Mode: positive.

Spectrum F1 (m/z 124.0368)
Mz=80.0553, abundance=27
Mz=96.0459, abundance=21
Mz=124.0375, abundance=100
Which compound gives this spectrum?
Ion formula probably C4H7NNaO2+. A better scan would help confirm this. Retention time: 425 s.

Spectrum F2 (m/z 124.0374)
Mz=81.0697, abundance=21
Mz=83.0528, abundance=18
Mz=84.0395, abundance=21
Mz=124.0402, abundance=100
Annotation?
Ion formula probably C4H7NNaO2+. A better scan would help confirm this. Retention time: 439 s.

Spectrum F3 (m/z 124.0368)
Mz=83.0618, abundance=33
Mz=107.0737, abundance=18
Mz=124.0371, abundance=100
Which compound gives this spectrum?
Ion formula probably C4H7NNaO2+. A better scan would help confirm this. Retention time: 444 s.

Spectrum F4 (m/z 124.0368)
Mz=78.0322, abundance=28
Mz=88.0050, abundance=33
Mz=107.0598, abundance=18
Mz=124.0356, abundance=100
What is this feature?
Ion formula probably C4H7NNaO2+. Retention time: 445 s.

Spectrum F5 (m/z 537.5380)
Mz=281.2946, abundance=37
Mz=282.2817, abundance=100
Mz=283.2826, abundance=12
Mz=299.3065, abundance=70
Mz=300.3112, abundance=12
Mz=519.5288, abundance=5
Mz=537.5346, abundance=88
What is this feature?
Ion formula C34H69N2O2+; adduct and structure open. A better scan would help confirm this. Retention time: 448 s.

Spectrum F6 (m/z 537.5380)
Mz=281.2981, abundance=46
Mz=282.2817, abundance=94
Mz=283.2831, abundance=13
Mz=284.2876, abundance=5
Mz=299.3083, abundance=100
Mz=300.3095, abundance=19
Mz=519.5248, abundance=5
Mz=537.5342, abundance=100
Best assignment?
Ion formula C34H69N2O2+; adduct and structure open. A better scan would help confirm this. Retention time: 448 s.

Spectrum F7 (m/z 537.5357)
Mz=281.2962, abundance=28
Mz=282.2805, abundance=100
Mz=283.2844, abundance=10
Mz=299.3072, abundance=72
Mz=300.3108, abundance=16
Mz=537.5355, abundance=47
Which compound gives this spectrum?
Tentatively N-[2-(hexadecanoylamino)ethyl]hexadecanamide, CCCCCCCCCCCCCCCC(=O)NCCNC(=O)CCCCCCCCCCCCCCC or a related isomer (C34H68N2O2, [M+H]+). Class: Fatty Acyls. Retention time: 449 s.
Peaks:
  281.2962 C18H37N2+
  282.2805 C18H36NO+
  299.3072 C18H39N2O+
  537.5355 precursor
Ranked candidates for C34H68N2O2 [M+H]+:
  N-[2-(hexadecanoylamino)ethyl]hexadecanamide, CCCCCCCCCCCCCCCC(=O)NCCNC(=O)CCCCCCCCCCCCCCC (65%)
  not listed (35%)

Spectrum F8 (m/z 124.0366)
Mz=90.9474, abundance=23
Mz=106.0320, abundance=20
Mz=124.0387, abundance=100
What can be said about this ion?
Ion formula probably C4H7NNaO2+. A better scan would help confirm this. Retention time: 455 s.
